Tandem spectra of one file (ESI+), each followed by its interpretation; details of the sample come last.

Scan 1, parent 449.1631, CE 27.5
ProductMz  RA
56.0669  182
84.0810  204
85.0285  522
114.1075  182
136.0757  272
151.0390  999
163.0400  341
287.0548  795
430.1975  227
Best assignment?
Fragments with one fitting formula: 136.0757 C8H10NO+, 85.0285 C4H5O2+, 84.0810 C5H10N+. Commonly read as 136.0757 (tyrosine immonium), 84.0810 (lysine or pipecolate immonium), though other structures fit. Formula: undetermined. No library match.

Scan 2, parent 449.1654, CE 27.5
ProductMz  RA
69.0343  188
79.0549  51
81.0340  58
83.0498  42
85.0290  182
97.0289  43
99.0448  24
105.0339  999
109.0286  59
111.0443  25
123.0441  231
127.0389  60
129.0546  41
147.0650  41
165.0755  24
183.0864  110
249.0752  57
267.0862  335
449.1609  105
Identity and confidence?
Tentatively O=C(OCC1OC(OCC(O)C(O)C(O)C(O)CO)C(O)C(O)C1O)c1ccccc1 or a related isomer (C19H28O12, [M+H]+).
Annotated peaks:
- 69.0343 C4H5O+
- 79.0549 C6H7+
- 81.0340 C5H5O+
- 83.0498 C5H7O+
- 85.0290 C4H5O2+
- 97.0289 C5H5O2+
- 105.0339 C7H5O+
- 109.0286 C6H5O2+
- 123.0441 C7H7O2+
- 127.0389 C6H7O3+
- 129.0546 C6H9O3+
- 147.0650 C6H11O4+
- 183.0864 C6H15O6+
- 267.0862 C13H15O6+
- 449.1609 C19H29O12+ precursor
Chance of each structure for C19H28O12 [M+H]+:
- O=C(OCC1OC(OCC(O)C(O)C(O)C(O)CO)C(O)C(O)C1O)c1ccccc1, p=38%
- O=C(OCC1OC(OC(C(O)CO)C(O)C(O)CO)C(O)C(O)C1O)c1ccccc1 (in silico), p=3%
- not listed, p=59%

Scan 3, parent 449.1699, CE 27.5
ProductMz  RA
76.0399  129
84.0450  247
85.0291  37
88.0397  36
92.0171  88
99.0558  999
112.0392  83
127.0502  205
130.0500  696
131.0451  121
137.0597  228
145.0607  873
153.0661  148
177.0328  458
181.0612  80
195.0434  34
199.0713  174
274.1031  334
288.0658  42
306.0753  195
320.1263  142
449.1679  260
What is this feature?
Fragments with one fitting formula: 153.0661 C7H9N2O2+, 145.0607 C5H9N2O3+, 137.0597 C8H9O2+, 130.0500 C5H8NO3+, 127.0502 C5H7N2O2+, 112.0392 C5H6NO2+, 99.0558 C4H7N2O+. Tentative formulas, best first: C17H29N4O8S+ (score 0.22, explains 81%). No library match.

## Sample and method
Study organism: Taxus wallichiana var. chinensis
Instrument: Q Exactive
Data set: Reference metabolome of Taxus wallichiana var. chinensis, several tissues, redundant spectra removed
